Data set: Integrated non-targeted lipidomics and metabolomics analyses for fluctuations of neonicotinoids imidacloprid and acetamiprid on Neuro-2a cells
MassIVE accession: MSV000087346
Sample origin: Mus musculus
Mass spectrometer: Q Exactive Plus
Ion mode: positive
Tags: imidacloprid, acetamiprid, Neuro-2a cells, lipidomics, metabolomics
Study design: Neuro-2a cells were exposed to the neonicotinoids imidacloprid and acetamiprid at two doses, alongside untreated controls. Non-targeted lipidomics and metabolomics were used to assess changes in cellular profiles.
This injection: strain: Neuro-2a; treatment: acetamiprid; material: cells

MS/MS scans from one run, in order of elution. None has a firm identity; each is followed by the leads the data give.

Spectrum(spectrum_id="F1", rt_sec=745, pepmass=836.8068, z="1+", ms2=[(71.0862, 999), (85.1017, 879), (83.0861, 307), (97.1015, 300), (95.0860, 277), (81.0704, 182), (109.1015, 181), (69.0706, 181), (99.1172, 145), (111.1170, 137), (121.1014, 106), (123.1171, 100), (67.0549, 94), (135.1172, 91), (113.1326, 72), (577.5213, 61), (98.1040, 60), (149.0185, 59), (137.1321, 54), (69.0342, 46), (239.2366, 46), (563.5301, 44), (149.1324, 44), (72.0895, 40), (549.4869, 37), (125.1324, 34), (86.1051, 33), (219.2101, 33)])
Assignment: Main product ions: 85.1017 C6H13+, 71.0862 C5H11+. Ion C53H106NO5+, likely [M+NH4]+ of C53H102O5; structure open. Estimated probability 0.88.

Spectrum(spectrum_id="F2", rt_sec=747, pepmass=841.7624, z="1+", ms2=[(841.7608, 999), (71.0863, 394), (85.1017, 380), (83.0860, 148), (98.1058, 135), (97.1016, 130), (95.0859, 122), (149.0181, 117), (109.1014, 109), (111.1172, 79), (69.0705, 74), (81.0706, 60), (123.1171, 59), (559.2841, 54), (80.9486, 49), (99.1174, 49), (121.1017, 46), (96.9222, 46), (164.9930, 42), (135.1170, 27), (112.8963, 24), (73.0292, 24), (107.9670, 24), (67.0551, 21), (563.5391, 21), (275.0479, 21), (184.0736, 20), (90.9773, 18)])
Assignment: Best ion formula, uncertain: C53H102NaO5+.

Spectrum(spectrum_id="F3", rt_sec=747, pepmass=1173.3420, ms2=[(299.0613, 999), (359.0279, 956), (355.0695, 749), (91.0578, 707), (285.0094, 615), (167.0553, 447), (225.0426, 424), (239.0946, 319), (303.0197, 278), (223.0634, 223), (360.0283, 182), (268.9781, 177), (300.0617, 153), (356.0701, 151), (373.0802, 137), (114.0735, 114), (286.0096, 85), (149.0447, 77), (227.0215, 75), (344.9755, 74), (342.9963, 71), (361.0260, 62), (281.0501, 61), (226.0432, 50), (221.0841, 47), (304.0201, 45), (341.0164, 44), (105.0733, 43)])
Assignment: Likely siloxane background ion. Estimated probability 0.95.

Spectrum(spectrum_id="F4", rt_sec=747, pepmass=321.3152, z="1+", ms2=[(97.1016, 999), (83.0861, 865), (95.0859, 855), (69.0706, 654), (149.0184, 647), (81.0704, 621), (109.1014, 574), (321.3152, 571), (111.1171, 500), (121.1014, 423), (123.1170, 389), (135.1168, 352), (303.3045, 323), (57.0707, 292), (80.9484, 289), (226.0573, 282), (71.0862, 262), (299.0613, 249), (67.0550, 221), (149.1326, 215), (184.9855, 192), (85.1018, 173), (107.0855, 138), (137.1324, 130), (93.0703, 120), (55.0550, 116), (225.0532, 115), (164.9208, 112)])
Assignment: Fragments: 97.1016 C7H13+, 95.0859 C7H11+, 83.0861 C6H11+. Ion C22H41O+, likely [M+H-H2O]+ of C22H42O2; structure open. Likely class: Fatty Acyls. Estimated probability 0.83.

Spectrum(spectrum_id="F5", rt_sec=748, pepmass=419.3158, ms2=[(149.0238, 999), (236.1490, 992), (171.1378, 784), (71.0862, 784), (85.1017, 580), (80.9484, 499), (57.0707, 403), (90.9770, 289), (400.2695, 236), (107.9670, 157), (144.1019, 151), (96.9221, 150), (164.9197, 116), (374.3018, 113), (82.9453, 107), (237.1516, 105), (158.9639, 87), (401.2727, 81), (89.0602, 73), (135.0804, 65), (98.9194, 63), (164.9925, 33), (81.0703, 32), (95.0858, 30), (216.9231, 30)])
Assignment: Small ions: 144.1019 C7H14NO2+, 135.0804 C9H11O+, 89.0602 C4H9O2+, 85.1017 C6H13+, 71.0862 C5H11+.

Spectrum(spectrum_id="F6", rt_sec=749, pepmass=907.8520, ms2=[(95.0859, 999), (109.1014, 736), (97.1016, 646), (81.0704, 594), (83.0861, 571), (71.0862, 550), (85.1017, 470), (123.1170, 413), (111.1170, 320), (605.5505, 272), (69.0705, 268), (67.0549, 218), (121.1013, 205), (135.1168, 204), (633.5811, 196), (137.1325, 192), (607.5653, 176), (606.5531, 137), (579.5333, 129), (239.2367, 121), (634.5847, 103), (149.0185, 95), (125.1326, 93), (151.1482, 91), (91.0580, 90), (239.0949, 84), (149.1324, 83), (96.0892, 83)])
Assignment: Best ion formula, uncertain: C57H112NO6+.

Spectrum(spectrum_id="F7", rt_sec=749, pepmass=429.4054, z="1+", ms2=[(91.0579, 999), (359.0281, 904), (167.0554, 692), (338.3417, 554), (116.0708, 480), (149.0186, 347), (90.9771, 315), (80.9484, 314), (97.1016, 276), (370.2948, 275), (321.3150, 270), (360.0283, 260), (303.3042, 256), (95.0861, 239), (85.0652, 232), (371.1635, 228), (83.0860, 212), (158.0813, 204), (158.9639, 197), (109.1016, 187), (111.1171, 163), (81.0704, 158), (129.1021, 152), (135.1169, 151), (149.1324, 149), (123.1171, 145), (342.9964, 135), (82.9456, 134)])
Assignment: Small ions: 158.0813 C7H12NO3+, 116.0708 C5H10NO2+, 111.1171 C8H15+, 109.1016 C8H13+, 97.1016 C7H13+, 95.0861 C7H11+, 85.0652 C5H9O+, 83.0860 C6H11+.

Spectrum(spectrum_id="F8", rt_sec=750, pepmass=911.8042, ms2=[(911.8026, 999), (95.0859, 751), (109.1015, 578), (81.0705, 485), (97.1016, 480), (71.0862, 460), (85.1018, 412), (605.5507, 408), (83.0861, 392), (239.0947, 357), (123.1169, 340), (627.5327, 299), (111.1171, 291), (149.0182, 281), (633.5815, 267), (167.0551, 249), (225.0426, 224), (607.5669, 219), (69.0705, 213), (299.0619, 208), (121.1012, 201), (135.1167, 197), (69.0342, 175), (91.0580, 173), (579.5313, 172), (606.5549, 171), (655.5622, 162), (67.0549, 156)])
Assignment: Best ion formula, uncertain: C57H108NaO6+.

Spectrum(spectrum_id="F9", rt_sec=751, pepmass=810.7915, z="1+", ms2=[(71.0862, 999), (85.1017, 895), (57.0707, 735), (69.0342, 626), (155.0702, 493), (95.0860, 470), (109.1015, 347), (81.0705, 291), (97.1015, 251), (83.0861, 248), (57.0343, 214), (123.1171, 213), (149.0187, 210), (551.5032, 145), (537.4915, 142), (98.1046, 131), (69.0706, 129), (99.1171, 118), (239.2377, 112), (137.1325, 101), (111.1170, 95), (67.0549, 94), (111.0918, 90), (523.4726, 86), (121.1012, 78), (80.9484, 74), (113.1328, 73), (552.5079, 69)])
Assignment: Fragment formulas: 85.1017 C6H13+, 71.0862 C5H11+, 57.0707 C4H9+. Best ion formula, uncertain: C51H104NO5+.

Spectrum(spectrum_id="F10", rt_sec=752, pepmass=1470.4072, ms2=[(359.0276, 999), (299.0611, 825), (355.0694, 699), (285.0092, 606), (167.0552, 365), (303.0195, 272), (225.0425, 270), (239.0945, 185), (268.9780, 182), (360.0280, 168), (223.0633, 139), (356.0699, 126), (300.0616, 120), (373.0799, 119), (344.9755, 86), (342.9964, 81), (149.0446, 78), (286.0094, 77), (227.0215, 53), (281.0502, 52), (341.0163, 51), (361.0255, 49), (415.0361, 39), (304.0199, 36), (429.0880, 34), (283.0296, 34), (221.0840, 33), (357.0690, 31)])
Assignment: Likely siloxane background ion. Estimated probability 0.95.

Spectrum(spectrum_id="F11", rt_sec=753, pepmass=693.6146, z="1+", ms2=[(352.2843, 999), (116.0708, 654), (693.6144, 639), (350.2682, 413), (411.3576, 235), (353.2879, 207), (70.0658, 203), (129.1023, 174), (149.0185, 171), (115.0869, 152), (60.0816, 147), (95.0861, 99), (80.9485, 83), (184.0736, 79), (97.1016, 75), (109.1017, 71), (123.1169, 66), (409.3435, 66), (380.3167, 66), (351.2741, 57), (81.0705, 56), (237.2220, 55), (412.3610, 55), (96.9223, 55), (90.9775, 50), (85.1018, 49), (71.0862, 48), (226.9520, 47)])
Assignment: Small ions: 129.1023 C6H13N2O+, 116.0708 C5H10NO2+, 115.0869 C5H11N2O+, 109.1017 C8H13+, 97.1016 C7H13+, 95.0861 C7H11+, 81.0705 C6H9+, 70.0658 C4H8N+. Commonly read as 70.0658 (proline immonium), though other structures fit.

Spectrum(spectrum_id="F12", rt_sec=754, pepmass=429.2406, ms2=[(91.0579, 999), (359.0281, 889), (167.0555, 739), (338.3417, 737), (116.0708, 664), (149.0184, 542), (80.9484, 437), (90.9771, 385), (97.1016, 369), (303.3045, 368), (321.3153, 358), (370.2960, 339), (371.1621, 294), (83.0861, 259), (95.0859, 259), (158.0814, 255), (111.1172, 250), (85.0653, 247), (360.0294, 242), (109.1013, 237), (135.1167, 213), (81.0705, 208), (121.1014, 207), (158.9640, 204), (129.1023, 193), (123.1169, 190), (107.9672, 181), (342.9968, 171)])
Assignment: Small ions: 158.0814 C7H12NO3+, 116.0708 C5H10NO2+, 111.1172 C8H15+, 109.1013 C8H13+, 97.1016 C7H13+, 95.0859 C7H11+, 85.0653 C5H9O+, 83.0861 C6H11+.

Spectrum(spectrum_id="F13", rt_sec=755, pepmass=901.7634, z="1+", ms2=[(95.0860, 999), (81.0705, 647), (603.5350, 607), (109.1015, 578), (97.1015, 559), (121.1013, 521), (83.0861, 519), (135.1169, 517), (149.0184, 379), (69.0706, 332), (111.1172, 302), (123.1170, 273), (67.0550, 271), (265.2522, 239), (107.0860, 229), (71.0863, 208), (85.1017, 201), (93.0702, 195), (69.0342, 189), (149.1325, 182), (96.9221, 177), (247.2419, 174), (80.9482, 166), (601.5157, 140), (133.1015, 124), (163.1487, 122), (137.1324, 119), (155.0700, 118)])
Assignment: Best ion formula, uncertain: C55H106KO6+.

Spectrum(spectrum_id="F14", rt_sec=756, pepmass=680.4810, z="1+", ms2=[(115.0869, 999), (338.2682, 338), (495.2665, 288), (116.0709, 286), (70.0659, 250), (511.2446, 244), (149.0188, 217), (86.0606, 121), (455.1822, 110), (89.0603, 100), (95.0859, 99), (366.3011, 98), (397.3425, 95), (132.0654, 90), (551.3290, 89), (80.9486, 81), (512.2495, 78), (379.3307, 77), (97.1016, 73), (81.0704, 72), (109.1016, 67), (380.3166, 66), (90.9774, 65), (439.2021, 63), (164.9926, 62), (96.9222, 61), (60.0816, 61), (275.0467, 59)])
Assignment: Best ion formula, uncertain: C42H67NO4P+. This ion alone may not settle the call.

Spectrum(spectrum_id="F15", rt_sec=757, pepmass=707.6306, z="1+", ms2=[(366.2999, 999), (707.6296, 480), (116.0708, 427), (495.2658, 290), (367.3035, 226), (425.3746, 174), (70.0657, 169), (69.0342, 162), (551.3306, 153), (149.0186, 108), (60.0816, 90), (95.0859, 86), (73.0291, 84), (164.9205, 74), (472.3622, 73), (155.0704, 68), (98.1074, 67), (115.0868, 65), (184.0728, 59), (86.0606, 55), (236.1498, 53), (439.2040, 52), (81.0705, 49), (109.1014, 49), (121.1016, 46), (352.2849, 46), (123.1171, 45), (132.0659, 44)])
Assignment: Small ions: 155.0704 C8H11O3+, 116.0708 C5H10NO2+, 115.0868 C5H11N2O+, 95.0859 C7H11+, 86.0606 C4H8NO+, 73.0291 C3H5O2+, 70.0657 C4H8N+, 69.0342 C4H5O+. Commonly read as 70.0657 (proline immonium), though other structures fit.

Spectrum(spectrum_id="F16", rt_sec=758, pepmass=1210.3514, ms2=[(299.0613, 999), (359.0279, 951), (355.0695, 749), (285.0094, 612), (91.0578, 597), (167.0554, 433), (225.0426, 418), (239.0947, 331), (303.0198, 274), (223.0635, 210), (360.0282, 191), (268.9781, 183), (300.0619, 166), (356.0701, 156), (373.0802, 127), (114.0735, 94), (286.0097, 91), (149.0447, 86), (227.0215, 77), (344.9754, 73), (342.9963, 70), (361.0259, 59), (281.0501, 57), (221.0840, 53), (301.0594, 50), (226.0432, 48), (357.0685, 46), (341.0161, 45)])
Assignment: Likely siloxane background ion. Estimated probability 0.95.

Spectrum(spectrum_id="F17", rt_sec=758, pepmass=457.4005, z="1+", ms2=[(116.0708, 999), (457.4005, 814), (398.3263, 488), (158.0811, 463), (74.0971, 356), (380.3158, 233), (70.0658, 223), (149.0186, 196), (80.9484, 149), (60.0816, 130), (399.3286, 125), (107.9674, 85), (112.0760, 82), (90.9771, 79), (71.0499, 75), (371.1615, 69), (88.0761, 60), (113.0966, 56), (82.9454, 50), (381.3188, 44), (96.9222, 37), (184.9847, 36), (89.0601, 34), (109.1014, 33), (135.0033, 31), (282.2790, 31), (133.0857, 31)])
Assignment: Small ions: 116.0708 C5H10NO2+, 113.0966 C7H13O+, 112.0760 C6H10NO+, 88.0761 C4H10NO+, 74.0971 C4H12N+, 70.0658 C4H8N+. Commonly read as 70.0658 (proline immonium), though other structures fit. Ranked ion formulas (unconfirmed): C26H53N2O4+ (59% of fragment height).

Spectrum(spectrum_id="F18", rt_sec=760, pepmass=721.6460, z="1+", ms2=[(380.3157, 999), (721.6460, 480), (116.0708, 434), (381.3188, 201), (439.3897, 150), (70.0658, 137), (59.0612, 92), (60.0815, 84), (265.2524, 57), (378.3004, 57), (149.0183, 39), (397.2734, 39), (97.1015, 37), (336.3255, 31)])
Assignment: Small ions: 116.0708 C5H10NO2+, 70.0658 C4H8N+.

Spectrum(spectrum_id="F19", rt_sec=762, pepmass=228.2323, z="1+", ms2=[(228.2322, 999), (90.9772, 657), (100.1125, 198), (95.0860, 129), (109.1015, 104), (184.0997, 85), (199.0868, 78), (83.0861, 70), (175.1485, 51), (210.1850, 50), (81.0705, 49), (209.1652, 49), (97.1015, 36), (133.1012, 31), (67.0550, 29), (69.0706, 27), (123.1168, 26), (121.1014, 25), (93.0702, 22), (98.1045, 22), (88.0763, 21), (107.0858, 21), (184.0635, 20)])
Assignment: Best ion formula, uncertain: C14H30NO+. The call may need more than this one scan.
